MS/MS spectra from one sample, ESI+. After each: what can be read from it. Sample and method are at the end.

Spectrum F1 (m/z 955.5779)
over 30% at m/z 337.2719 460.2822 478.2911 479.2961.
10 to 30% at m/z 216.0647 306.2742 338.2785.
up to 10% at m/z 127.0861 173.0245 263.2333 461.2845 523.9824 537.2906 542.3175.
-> Fragment formulas: 338.2785 C17H41NO3P+, 263.2333 C13H31N2O3+, 127.0861 C6H11N2O+. Tentative composition C46H89N2O14P2+. Likely class: Glycerophospholipids. (p = 0.82). RT 8.5 min.

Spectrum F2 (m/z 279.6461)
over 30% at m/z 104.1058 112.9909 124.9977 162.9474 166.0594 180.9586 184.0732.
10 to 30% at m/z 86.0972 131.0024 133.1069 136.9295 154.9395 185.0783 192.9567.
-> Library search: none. No formula scored well. RT 8.5 min.

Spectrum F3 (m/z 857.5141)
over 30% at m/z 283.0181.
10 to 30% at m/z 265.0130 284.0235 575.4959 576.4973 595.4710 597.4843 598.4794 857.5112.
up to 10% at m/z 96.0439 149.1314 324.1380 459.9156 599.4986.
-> C43H79NaO13P+; most likely C43H79O13P as [M+Na]+. No structure assigned. (p = 0.74). RT 10.4 min.

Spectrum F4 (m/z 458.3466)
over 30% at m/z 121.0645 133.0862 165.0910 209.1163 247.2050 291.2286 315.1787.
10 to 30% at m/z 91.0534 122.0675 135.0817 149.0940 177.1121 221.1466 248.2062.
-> Tentative composition C25H48NO6+. A better scan would help confirm this. (p = 0.75). RT 9.6 min.

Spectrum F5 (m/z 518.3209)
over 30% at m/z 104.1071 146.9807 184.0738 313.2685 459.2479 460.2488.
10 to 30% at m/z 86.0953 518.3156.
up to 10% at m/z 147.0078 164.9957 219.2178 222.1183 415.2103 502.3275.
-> Assigned ions: 459.2479 C21H41NaO7P+, 146.9807 C2H5NaO4P+, 104.1071 C5H14NO+. Probably LPC 16:0, C24H50NO7P, as [M+Na]+. (p = 0.90). RT 8.7 min.

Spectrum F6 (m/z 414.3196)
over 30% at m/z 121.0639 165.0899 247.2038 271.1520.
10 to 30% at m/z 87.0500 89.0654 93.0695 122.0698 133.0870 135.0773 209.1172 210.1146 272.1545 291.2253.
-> Fragment formulas: 165.0899 C10H13O2+, 121.0639 C8H9O+. Tentative composition C23H44NO5+. (p = 0.55). RT 9.6 min.

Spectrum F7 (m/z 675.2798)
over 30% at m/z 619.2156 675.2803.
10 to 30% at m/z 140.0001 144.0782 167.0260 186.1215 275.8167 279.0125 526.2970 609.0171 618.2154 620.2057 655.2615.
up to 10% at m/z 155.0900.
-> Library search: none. No formula scored well. Neutral losses: C4H8 to 619.2156. RT 9.8 min.

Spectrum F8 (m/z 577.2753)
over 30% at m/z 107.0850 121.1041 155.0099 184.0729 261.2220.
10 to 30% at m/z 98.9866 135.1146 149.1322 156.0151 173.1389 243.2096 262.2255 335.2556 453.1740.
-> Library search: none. No formula scored well. RT 8.0 min.

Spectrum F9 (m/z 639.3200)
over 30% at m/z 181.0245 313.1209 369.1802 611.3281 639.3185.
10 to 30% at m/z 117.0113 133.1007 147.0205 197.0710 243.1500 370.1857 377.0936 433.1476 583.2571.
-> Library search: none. Formula candidates: C42H43N2O4+, score 0.15. Neutral losses: CO to 611.3281, C4H8 to 583.2571. RT 10.6 min.

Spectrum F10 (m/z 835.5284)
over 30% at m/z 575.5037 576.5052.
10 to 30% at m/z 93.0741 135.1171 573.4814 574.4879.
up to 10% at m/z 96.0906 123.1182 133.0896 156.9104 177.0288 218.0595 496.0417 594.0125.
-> Probably PI 34:2, C43H79O13P, as [M+H]+. (p = 0.74). RT 9.9 min.

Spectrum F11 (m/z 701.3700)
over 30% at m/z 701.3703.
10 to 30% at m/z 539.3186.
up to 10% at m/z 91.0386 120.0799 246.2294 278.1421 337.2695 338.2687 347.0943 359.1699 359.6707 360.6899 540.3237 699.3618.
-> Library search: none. No formula scored well. Neutral losses: C6H10O5 to 539.3186. Fragments with one fitting formula: 91.0386 C3H7O3+. RT 8.4 min.

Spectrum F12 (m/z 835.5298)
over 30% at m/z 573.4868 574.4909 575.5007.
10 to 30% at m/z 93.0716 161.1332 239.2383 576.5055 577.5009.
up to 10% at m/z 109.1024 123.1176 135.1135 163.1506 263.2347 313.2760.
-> C43H80O13P+; most likely C43H79O13P as [M+H]+. No structure assigned. (p = 0.74). RT 10.9 min.

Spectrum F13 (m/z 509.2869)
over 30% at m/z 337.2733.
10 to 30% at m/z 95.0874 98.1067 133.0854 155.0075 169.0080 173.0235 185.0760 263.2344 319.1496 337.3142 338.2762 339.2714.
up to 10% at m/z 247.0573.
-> Fragment formulas: 337.2733 C21H37O3+, 319.1496 C11H28O8P+, 263.2344 C18H31O+, 247.0573 C6H16O8P+, 133.0854 C6H13O3+. Tentatively the lipid LPG 18:2 (C24H45O9P, [M+H]+). (p = 0.58). RT 8.8 min.

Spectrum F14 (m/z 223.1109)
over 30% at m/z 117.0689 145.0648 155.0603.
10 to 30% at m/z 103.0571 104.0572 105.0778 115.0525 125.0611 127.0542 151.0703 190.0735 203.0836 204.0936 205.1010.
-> Tentative composition C16H15O+. (p = 0.89). RT 8.3 min.

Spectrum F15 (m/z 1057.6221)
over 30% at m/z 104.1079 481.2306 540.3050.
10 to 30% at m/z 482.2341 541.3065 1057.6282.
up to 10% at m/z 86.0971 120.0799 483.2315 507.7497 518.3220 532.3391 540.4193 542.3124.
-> Tentative composition C52H96N2NaO14P2+. Another ion of the same compound would help confirm this. Some main peaks are unassigned, so the spectrum may be mixed. RT 8.2 min.

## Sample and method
Organism or sample type: Solanum tuberosum
Mass spectrometer: maXis Impact
This injection: material: potato tuber; strain: Mountain Rose; method: C18 reversed-phase, positive polarity, maXis Impact; flesh color: Red; treatment: Baked
Study: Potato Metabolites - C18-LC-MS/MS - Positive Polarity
Keywords: Potato metabolites
